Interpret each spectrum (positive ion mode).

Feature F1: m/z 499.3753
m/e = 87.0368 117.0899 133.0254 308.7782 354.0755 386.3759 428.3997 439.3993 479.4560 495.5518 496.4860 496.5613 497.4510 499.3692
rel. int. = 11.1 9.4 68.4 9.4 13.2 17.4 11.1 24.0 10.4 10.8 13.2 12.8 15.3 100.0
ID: Tentative composition C30H52NaO4+. RT = 9.9 min

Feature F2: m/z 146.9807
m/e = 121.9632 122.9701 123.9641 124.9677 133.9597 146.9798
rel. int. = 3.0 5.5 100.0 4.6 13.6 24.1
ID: Likely inorganic or metal-containing ion. Confidence 0.80. RT = 9.8 min

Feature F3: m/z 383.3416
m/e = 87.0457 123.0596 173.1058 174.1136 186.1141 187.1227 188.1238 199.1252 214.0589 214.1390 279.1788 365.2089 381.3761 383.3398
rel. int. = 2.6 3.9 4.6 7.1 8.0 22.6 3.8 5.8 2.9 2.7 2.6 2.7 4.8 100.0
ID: Tentative composition C26H43N2+. RT = 9.8 min

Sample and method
Sample origin: Homo sapiens
Acquired on: maXis
Study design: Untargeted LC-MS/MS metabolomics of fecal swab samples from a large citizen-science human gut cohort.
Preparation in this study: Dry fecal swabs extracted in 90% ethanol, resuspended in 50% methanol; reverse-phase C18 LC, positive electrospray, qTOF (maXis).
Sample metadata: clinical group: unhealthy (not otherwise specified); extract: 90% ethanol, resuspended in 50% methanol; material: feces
Project: AmericanGut3K dataset
